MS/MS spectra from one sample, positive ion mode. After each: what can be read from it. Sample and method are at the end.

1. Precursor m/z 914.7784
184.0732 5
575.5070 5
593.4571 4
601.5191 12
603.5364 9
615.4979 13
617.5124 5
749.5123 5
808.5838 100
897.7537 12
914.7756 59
Ion formula probably C57H104NO7+. This scan alone may not settle the call. tR 578 s.

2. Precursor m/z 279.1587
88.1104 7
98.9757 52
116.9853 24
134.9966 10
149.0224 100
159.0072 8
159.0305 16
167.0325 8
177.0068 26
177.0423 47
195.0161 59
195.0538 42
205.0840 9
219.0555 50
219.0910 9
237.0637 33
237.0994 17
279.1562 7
The ion is C16H23O4+. Some main peaks are unassigned, so the spectrum may be mixed. tR 579 s.

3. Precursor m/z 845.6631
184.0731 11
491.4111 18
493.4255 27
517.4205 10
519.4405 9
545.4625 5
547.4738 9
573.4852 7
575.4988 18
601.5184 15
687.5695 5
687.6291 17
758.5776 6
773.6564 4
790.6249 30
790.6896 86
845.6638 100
Ion formula probably C53H90NaO6+. tR 582 s.
Fragment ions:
  184.0731 C9H12O4+•
  491.4111 C31H55O4+
  517.4205 C31H58NaO4+
  547.4738 C35H63O4+
  575.4988 C35H68NaO4+
  845.6638 precursor

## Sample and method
Sample origin: Mus musculus
Preparation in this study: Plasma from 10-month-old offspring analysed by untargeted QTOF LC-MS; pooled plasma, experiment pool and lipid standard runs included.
Time: 10 months
Treatment: maternal Western high-fat diet, no BPA
Material: plasma
Data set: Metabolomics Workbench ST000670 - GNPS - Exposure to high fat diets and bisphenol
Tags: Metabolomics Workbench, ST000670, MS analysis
